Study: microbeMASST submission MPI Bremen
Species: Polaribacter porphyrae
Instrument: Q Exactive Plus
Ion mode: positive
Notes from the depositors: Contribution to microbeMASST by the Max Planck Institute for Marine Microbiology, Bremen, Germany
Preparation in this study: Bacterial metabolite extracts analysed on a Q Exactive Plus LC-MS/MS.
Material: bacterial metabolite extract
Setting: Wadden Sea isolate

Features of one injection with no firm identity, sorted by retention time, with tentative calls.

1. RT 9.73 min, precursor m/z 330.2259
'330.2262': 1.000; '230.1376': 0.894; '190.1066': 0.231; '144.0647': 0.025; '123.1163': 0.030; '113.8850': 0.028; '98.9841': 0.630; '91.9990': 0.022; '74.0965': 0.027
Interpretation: Ion formula probably C17H32NO5+. Confidence 0.65.
Candidates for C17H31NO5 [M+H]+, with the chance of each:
0.17 CC1(C)CC(O)CC(C)(C)N1CCOC(=O)CCCCC(=O)O (in silico)
0.83 something else
Peak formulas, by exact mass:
m/z 330.2262 C17H32NO5+ (precursor)
m/z 230.1376 C11H20NO4+ (C6H12O lost)
m/z 190.1066 C8H16NO4+ (C9H16O lost)

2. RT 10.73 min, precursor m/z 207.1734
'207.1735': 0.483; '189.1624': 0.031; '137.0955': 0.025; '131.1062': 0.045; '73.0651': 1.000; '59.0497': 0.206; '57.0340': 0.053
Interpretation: Candidate ion formulas, none certain: C14H23O+ 0.91. Under C14H23O+: fragments: 73.0651 C4H9O+, 59.0497 C3H7O+, 57.0340 C3H5O+. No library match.

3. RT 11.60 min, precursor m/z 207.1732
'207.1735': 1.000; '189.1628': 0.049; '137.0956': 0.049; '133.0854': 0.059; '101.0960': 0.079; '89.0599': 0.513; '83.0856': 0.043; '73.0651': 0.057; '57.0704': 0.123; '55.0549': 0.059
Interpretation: Ion C14H23O+, likely [M+H]+ of C14H22O; structure open.

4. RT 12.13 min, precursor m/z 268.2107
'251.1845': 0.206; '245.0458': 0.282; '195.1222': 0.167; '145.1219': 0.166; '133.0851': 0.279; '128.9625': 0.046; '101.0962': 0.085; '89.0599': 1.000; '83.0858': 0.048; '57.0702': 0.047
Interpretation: [M+NH4]+ of C12H26O5, probably Tetraethyleneglycol monobutyl ether, CCCCOCCOCCOCCOCCO. Class: Organooxygen compounds. Confidence 0.88.
Candidates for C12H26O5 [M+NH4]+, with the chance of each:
0.88 Tetraethyleneglycol monobutyl ether, CCCCOCCOCCOCCOCCO
0.12 something else
Peak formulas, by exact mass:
m/z 251.1845 C12H27O5+ (NH3 lost)
m/z 195.1222 C8H19O5+ (C4H11N lost)
m/z 145.1219 C8H17O2+ (C4H13NO3 lost)
m/z 133.0851 C6H13O3+ (C6H17NO2 lost)
m/z 101.0962 C6H13O+ (C6H17NO4 lost)
m/z 89.0599 C4H9O2+ (C8H21NO3 lost)
m/z 83.0858 C6H11+ (C6H19NO5 lost)
m/z 57.0702 C4H9+

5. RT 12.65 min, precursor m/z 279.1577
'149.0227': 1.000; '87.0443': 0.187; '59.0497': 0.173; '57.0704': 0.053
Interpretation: Ion C16H23O4+, likely [M+H]+ of C16H22O4; structure open. Class: Benzene and substituted derivatives. Confidence 0.86.
Candidates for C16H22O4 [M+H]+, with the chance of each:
0.39 Dibutyl phthalate, CCCCOC(=O)c1ccccc1C(=O)OCCCC
0.23 Diisobutyl phthalate, CC(C)COC(=O)c1ccccc1C(=O)OCC(C)C
0.04 MEHP, CCCCC(CC)COC(=O)c1ccccc1C(=O)O
0.03 2-Methyl butyl propyl phthalate, CCCOC(=O)c1ccccc1C(=O)OCC(C)CC
0.31 something else
Peak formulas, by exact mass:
m/z 149.0227 C8H5O3+ (C8H18O lost)
m/z 87.0443 C4H7O2+ (C12H16O2 lost)
m/z 59.0497 C3H7O+
m/z 57.0704 C4H9+

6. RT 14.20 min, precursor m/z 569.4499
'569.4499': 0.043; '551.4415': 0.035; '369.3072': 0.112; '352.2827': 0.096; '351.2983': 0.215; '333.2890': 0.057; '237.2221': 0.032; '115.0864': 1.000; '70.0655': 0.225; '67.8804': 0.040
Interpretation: Ion C32H61N2O6+, likely [M+H]+ of C32H60N2O6; structure open. Class: Carboxylic acids and derivatives. Confidence 0.77.
Peak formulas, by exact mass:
m/z 569.4499 C32H61N2O6+ (precursor)
m/z 352.2827 C21H38NO3+
m/z 333.2890 C21H37N2O+
m/z 115.0864 C5H11N2O+
m/z 70.0655 C4H8N+

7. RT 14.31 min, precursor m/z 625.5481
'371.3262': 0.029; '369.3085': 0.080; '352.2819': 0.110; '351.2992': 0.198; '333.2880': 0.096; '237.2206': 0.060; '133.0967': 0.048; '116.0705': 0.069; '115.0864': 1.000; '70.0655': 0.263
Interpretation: Tentatively CCCCCCCCCCCCCCCC(=O)OC(CCCCCCCCCCCCC)CC(=O)NC(CCCN)C(=O)O or a related isomer (C37H72N2O5, [M+H]+). Class: Carboxylic acids and derivatives. Confidence 0.52.
Candidates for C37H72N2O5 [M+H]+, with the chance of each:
0.42 CCCCCCCCCCCCCCCC(=O)OC(CCCCCCCCCCCCC)CC(=O)NC(CCCN)C(=O)O
0.04 CCCCCCCCCCCCCCCC(=O)OC(CCCCCCCC)CCCCCCC(=O)NC(CCCN)C(=O)O
0.54 something else
Peak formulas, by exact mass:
m/z 351.2992 C21H39N2O2+
m/z 237.2206 C16H29O+
m/z 133.0967 C5H13N2O2+
m/z 116.0705 C5H10NO2+
m/z 115.0864 C5H11N2O+
m/z 70.0655 C4H8N+

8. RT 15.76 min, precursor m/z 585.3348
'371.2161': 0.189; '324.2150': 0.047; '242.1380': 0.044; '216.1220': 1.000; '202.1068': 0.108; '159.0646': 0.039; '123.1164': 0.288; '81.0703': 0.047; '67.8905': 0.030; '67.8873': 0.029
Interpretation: Ion formula probably C29H49N2O10+. Confidence 0.58.
Peak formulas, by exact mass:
m/z 371.2161 C18H31N2O6+
m/z 242.1380 C12H20NO4+
m/z 216.1220 C10H18NO4+
m/z 202.1068 C9H16NO4+
m/z 123.1164 C9H15+
m/z 81.0703 C6H9+

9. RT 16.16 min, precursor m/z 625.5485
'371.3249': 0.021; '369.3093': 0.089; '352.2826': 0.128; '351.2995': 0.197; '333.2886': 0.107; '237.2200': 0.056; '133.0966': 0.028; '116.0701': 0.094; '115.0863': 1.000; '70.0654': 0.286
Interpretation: Tentatively CCCCCCCCCCCCCCCC(=O)OC(CCCCCCCCCCCCC)CC(=O)NC(CCCN)C(=O)O or a related isomer (C37H72N2O5, [M+H]+). Class: Carboxylic acids and derivatives. Confidence 0.52.
Candidates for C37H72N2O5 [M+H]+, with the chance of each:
0.42 CCCCCCCCCCCCCCCC(=O)OC(CCCCCCCCCCCCC)CC(=O)NC(CCCN)C(=O)O
0.04 CCCCCCCCCCCCCCCC(=O)OC(CCCCCCCC)CCCCCCC(=O)NC(CCCN)C(=O)O
0.54 something else
Peak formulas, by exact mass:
m/z 369.3093 C21H41N2O3+
m/z 351.2995 C21H39N2O2+
m/z 333.2886 C21H37N2O+
m/z 237.2200 C16H29O+
m/z 116.0701 C5H10NO2+
m/z 115.0863 C5H11N2O+
m/z 70.0654 C4H8N+

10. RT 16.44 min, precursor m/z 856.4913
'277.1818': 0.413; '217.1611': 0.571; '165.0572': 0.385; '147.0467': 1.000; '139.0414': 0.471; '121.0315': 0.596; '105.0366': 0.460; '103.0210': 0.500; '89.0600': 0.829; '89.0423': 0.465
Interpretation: Fragments with one fitting formula: 89.0600 C4H9O2+. No confident formula. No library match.

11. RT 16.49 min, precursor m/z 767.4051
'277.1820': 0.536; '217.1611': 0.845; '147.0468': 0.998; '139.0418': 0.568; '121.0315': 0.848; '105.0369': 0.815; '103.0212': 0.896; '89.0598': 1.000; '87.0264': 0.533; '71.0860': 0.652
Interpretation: Fragments with one fitting formula: 89.0598 C4H9O2+. No confident formula. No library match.

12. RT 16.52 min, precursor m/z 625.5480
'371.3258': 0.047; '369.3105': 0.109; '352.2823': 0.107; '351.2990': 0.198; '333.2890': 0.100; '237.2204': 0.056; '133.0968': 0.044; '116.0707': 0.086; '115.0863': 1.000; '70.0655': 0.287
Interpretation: Tentatively CCCCCCCCCCCCCCCC(=O)OC(CCCCCCCCCCCCC)CC(=O)NC(CCCN)C(=O)O or a related isomer (C37H72N2O5, [M+H]+). Class: Carboxylic acids and derivatives. Confidence 0.52.
Candidates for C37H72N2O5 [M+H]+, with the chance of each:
0.42 CCCCCCCCCCCCCCCC(=O)OC(CCCCCCCCCCCCC)CC(=O)NC(CCCN)C(=O)O
0.04 CCCCCCCCCCCCCCCC(=O)OC(CCCCCCCC)CCCCCCC(=O)NC(CCCN)C(=O)O
0.54 something else
Peak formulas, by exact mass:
m/z 371.3258 C21H43N2O3+
m/z 369.3105 C21H41N2O3+
m/z 351.2990 C21H39N2O2+
m/z 333.2890 C21H37N2O+
m/z 237.2204 C16H29O+
m/z 133.0968 C5H13N2O2+
m/z 116.0707 C5H10NO2+
m/z 115.0863 C5H11N2O+
m/z 70.0655 C4H8N+

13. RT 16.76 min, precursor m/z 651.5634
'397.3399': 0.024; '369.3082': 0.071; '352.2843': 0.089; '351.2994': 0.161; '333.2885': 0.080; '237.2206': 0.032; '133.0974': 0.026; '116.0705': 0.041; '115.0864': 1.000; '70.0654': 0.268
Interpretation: Tentatively CCCCCCCCC=CCCCCCCCCCCCC(=O)OC(CCCCC)CCCCCC(=O)NC(CCCN)C(=O)O or a related isomer (C39H74N2O5, [M+H]+). Class: Carboxylic acids and derivatives. Confidence 0.52.
Peak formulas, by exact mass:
m/z 352.2843 C21H38NO3+
m/z 351.2994 C21H39N2O2+
m/z 333.2885 C21H37N2O+
m/z 116.0705 C5H10NO2+
m/z 115.0864 C5H11N2O+
m/z 70.0654 C4H8N+

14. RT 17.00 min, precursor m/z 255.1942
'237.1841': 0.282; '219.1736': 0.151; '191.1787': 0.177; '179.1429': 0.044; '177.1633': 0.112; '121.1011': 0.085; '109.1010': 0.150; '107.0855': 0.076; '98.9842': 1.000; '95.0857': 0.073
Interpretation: Ion C15H27O3+, likely [M+H]+ of C15H26O3; structure open. Much of the strong signal is not assigned to this ion.

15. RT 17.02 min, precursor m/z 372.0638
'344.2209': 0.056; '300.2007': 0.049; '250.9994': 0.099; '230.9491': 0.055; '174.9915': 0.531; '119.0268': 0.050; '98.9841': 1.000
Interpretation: No confident formula. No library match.
